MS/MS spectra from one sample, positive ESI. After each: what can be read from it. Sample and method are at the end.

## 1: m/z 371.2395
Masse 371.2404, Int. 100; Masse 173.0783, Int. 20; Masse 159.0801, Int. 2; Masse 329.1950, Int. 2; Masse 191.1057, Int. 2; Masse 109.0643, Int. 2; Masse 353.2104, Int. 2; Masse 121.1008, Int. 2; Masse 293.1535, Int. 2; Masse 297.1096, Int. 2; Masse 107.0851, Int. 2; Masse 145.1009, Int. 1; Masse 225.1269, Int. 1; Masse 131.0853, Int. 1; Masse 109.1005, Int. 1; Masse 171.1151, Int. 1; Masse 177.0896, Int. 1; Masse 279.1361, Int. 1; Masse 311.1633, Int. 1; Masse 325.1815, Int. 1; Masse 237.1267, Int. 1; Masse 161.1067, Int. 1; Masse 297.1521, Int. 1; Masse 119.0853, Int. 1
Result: Fragments with one fitting formula: 161.1067 C10H13N2+, 145.1009 C11H13+, 131.0853 C10H11+, 121.1008 C9H13+, 119.0853 C9H11+, 109.0643 C7H9O+, 107.0851 C8H11+. No confident formula. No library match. Elutes at 13.2 min.

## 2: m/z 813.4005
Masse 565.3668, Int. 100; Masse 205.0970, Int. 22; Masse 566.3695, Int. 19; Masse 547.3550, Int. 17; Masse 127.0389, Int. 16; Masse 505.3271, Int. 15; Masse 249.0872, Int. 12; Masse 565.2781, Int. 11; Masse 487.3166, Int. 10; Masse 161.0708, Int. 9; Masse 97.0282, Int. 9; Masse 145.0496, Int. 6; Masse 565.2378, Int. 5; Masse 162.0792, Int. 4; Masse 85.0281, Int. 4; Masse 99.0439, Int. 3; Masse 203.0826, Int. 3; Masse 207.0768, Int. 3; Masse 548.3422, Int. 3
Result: Fragments with one fitting formula: 145.0496 C6H9O4+, 127.0389 C6H7O3+, 97.0282 C5H5O2+. No confident formula. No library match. Elutes at 13.7 min.

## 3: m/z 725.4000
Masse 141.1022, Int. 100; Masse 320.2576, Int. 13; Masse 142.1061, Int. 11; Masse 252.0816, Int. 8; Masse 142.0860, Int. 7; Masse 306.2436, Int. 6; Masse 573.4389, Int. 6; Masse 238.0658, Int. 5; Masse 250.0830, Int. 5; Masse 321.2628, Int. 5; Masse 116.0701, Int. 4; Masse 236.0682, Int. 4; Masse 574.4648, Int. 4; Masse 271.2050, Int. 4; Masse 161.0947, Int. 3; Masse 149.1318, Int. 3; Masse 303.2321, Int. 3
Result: Fragments with one fitting formula: 142.0860 C7H12NO2+, 141.1022 C7H13N2O+. No confident formula. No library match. Elutes at 13.7 min.

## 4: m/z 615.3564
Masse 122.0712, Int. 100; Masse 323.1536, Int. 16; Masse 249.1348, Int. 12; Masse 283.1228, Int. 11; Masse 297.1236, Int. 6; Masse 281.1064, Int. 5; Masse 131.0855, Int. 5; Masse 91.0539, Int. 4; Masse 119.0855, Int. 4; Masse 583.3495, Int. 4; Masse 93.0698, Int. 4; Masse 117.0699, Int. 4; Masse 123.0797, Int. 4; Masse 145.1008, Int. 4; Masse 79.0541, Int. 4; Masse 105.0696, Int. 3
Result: Fragments with one fitting formula: 122.0712 C6H8N3+. Candidate ion formulas, none certain: C25H47N10O8+ (score 0.08, explains 92%). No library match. Elutes at 14.3 min.

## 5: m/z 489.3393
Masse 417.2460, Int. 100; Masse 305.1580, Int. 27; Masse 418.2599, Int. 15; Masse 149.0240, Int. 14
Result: C24H50NaO8+; most likely C24H50O8 as [M+Na]+. No structure assigned. A better scan would help confirm this. Confidence 0.71. Elutes at 14.4 min.
Peaks: m/z 417.2460 C19H38NaO8+ (C5H12 lost)
Possible structures for C24H50O8 [M+Na]+ (probability): OCCCCCCCCCCCCOCCOCCOCCOCCOCCOCCO (0.16); CCCCCCCCCCOCCOCCOCCOCCOCCOCCOCCO (0.13); CCCCCCCCCCC(O)COCCOCCOCCOCCOCCOCCO (0.07); CC(C)CCCCCCCOCCOCCOCCOCCOCCOCCOCCO (0.05); other (0.59)

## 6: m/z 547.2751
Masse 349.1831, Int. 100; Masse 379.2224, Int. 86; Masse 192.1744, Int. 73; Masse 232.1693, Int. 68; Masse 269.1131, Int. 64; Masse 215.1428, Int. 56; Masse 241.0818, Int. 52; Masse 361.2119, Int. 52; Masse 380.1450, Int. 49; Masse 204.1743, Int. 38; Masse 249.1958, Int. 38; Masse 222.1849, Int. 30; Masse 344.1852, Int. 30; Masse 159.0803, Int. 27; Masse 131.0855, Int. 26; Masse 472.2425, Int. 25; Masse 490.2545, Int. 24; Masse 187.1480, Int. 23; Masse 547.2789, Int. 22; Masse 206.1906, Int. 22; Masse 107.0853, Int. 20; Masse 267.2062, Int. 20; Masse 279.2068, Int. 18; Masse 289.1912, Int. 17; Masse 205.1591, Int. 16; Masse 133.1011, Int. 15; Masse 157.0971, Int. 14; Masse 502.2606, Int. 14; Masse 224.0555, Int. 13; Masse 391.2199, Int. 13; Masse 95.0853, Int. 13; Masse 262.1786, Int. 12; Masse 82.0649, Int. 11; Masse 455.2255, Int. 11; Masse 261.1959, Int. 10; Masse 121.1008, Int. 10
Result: Neutral losses: C2H5NO2 to 472.2425. Fragments with one fitting formula: 157.0971 C7H13N2O2+, 133.1011 C10H13+, 131.0855 C10H11+, 121.1008 C9H13+, 107.0853 C8H11+, 95.0853 C7H11+, 82.0649 C5H8N+. Candidate ion formulas, none certain: C27H39N4O8+ (score 0.14, explains 100%). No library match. Elutes at 14.5 min.

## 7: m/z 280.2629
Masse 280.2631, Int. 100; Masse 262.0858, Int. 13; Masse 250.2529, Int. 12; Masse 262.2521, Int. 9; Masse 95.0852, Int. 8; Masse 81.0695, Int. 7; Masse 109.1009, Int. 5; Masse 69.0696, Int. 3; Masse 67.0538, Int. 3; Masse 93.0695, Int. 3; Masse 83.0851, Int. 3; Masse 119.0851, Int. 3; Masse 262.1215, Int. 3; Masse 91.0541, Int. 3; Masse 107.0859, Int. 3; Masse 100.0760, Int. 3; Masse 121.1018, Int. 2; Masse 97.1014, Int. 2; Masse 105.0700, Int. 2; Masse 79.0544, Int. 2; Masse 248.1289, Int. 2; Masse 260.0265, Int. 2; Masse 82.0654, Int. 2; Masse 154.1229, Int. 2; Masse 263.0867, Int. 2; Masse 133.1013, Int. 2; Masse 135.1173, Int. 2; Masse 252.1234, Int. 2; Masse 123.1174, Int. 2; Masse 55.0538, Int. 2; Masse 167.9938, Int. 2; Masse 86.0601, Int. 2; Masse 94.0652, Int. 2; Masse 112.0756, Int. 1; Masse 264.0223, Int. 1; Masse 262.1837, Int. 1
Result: Composition C18H34NO+; not identified further. Confidence 1.00. Elutes at 14.7 min.
Peaks: m/z 280.2631 C18H34NO+ precursor; m/z 262.2521 C18H32N+ (H2O lost); m/z 250.2529 C17H32N+ (CH2O lost); m/z 154.1229 C9H16NO+; m/z 135.1173 C10H15+; m/z 133.1013 C10H13+; m/z 123.1174 C9H15+; m/z 121.1018 C9H13+; m/z 119.0851 C9H11+; m/z 112.0756 C6H10NO+; m/z 109.1009 C8H13+; m/z 107.0859 C8H11+; m/z 105.0700 C8H9+; m/z 100.0760 C5H10NO+; m/z 97.1014 C7H13+; m/z 95.0852 C7H11+; m/z 94.0652 C6H8N+; m/z 93.0695 C7H9+; m/z 91.0541 C7H7+; m/z 86.0601 C4H8NO+; m/z 83.0851 C6H11+; m/z 82.0654 C5H8N+; m/z 81.0695 C6H9+; m/z 79.0544 C6H7+; m/z 69.0696 C5H9+; m/z 67.0538 C5H7+; m/z 55.0538 C4H7+

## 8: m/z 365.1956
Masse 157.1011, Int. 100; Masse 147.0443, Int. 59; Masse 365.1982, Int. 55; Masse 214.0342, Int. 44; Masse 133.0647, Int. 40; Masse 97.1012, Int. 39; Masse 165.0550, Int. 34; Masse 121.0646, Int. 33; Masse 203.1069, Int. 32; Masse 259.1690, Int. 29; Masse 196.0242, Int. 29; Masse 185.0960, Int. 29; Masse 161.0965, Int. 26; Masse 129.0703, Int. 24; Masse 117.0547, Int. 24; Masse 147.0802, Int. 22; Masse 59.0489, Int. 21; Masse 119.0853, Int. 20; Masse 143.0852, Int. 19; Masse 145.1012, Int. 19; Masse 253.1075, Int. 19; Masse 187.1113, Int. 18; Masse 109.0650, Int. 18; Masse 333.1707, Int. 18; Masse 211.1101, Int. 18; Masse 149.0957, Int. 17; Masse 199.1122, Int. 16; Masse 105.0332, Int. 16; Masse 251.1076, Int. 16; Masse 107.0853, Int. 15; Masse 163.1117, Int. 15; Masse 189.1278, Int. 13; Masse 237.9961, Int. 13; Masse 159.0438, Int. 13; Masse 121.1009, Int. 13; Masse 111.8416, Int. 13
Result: C20H29O6+; most likely C20H28O6 as [M+H]+. No structure assigned. Confidence 0.88. Elutes at 14.7 min.
Peaks: m/z 365.1982 C20H29O6+ precursor; m/z 259.1690 C17H23O2+; m/z 253.1075 C13H17O5+; m/z 203.1069 C13H15O2+; m/z 199.1122 C14H15O+; m/z 189.1278 C13H17O+; m/z 187.1113 C13H15O+; m/z 185.0960 C13H13O+; m/z 165.0550 C9H9O3+; m/z 163.1117 C11H15O+; m/z 161.0965 C11H13O+; m/z 159.0438 C10H7O2+; m/z 157.1011 C12H13+; m/z 149.0957 C10H13O+; m/z 147.0802 C10H11O+; m/z 147.0443 C9H7O2+; m/z 145.1012 C11H13+; m/z 143.0852 C11H11+; m/z 133.0647 C9H9O+; m/z 129.0703 C10H9+; m/z 121.1009 C9H13+; m/z 121.0646 C8H9O+; m/z 119.0853 C9H11+; m/z 117.0547 C5H9O3+; m/z 109.0650 C7H9O+; m/z 107.0853 C8H11+; m/z 105.0332 C7H5O+; m/z 97.1012 C7H13+; m/z 59.0489 C3H7O+

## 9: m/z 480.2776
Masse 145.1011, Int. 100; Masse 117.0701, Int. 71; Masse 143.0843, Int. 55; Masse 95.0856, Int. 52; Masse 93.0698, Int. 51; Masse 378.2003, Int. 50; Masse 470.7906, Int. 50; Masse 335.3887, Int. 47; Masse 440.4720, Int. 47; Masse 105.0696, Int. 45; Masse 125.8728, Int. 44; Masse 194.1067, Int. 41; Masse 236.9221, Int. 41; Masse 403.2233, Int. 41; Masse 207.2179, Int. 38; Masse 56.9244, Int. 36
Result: Best ion formula, uncertain: C26H42NO5S+. Elutes at 15.1 min.

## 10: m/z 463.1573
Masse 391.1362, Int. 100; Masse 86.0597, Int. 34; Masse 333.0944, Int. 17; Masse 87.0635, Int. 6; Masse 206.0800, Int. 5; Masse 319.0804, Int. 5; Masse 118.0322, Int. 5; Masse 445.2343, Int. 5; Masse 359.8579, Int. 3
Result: Fragments with one fitting formula: 86.0597 C4H8NO+. No confident formula. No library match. Elutes at 15.1 min.

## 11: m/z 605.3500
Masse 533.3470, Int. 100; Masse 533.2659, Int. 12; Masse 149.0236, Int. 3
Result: Composition C28H54NaO12+; not identified further. This ion alone may not settle the call. Elutes at 16.7 min.

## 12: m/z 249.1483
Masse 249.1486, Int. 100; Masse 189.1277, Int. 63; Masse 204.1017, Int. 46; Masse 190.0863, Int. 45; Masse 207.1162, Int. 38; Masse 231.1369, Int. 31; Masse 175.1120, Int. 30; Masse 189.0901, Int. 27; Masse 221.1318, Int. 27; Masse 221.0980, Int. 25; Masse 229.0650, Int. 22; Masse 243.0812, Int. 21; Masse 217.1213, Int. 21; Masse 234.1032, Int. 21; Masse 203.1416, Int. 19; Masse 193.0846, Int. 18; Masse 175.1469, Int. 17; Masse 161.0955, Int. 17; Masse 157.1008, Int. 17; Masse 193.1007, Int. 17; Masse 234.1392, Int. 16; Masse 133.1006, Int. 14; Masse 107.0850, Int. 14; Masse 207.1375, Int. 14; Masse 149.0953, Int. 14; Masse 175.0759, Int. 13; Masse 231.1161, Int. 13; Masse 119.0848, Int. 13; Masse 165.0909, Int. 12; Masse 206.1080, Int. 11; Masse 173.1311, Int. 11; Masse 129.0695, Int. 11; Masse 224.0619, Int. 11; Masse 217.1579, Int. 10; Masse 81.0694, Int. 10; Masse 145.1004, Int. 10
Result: C15H21O3+; most likely C15H20O3 as [M+H]+. No structure assigned. Elutes at 17.1 min.

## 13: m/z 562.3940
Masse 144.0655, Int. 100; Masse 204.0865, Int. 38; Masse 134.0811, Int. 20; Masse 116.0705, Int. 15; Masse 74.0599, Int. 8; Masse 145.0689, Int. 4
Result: Fragments with one fitting formula: 144.0655 C6H10NO3+, 134.0811 C5H12NO3+, 116.0705 C5H10NO2+, 74.0599 C3H8NO+. Candidate ion formulas, none certain: C29H56NO9+ (score 0.87, explains 92%). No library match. Elutes at 18.5 min.

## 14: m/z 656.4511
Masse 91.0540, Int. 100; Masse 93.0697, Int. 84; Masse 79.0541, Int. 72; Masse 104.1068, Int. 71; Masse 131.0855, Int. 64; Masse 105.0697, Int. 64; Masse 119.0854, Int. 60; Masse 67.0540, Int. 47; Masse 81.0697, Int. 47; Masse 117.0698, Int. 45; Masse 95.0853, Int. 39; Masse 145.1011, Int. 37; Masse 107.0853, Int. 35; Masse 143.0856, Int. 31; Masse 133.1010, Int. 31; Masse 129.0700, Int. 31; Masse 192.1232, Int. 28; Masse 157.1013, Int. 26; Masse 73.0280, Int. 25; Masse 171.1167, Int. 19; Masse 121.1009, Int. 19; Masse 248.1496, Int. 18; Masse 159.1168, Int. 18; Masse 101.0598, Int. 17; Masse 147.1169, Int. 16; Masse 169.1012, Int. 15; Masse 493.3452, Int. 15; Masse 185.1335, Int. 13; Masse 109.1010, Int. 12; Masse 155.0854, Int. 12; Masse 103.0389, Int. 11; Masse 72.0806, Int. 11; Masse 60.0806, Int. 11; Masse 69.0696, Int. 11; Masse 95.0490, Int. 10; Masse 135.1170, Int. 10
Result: Candidate ion formulas, none certain: C39H62NO7+ (score 0.81, explains 100%). If C39H62NO7+: peaks explained: 493.3452 C36H45O+, 248.1496 C11H22NO5+, 192.1232 C8H18NO4+, 171.1167 C13H15+, 169.1012 C13H13+, 159.1168 C12H15+, 157.1013 C12H13+, 155.0854 C12H11+, 147.1169 C11H15+, 145.1011 C11H13+, 143.0856 C11H11+, 135.1170 C10H15+, 133.1010 C10H13+, 131.0855 C10H11+, 129.0700 C10H9+, 121.1009 C9H13+, 119.0854 C9H11+, 117.0698 C9H9+, 109.1010 C8H13+, 107.0853 C8H11+, 105.0697 C8H9+, 104.1068 C5H14NO+, 103.0389 C4H7O3+, 101.0598 C5H9O2+, 95.0853 C7H11+, 95.0490 C6H7O+, 93.0697 C7H9+, 91.0540 C7H7+, 81.0697 C6H9+, 79.0541 C6H7+, 73.0280 C3H5O2+, 72.0806 C4H10N+, 69.0696 C5H9+, 67.0540 C5H7+, 60.0806 C3H10N+. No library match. Elutes at 18.6 min.

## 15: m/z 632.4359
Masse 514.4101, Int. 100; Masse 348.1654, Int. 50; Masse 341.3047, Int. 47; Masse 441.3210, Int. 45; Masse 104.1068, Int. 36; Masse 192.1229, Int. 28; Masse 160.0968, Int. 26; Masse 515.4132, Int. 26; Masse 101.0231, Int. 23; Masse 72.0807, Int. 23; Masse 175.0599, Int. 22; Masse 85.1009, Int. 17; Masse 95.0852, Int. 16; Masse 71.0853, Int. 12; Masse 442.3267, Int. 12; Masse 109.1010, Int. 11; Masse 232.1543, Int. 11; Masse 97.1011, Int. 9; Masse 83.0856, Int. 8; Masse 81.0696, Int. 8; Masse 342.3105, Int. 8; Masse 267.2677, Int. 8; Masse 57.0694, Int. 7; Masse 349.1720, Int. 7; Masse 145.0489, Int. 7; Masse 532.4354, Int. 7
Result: Best ion formula, uncertain: C33H62NO10+. Confidence 0.58. Elutes at 18.7 min.
Peaks: m/z 514.4101 C29H56NO6+; m/z 441.3210 C25H45O6+; m/z 348.1654 C15H26NO8+; m/z 341.3047 C21H41O3+; m/z 267.2677 C18H35O+; m/z 232.1543 C11H22NO4+; m/z 192.1229 C8H18NO4+; m/z 175.0599 C7H11O5+; m/z 160.0968 C7H14NO3+; m/z 145.0489 C6H9O4+; m/z 109.1010 C8H13+; m/z 104.1068 C5H14NO+; m/z 101.0231 C4H5O3+; m/z 97.1011 C7H13+; m/z 95.0852 C7H11+; m/z 85.1009 C6H13+; m/z 83.0856 C6H11+; m/z 81.0696 C6H9+; m/z 72.0807 C4H10N+; m/z 71.0853 C5H11+; m/z 57.0694 C4H9+

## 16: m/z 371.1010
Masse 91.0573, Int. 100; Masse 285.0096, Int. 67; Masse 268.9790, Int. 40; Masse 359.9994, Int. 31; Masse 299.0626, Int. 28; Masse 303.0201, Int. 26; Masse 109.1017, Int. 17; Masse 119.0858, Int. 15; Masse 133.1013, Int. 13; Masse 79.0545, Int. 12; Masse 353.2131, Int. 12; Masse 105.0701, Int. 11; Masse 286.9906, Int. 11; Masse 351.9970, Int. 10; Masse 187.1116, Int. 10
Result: Reads as siloxane background ion. Confidence 0.95. Elutes at 19.2 min.

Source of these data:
Source given for the study: environmental samples
MS platform: Q Exactive
Preparation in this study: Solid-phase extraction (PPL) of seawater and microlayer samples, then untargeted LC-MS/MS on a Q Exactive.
Extract: solid-phase extraction (PPL)
Material: total organic matter
Setting: seaspray mesocosm
Project: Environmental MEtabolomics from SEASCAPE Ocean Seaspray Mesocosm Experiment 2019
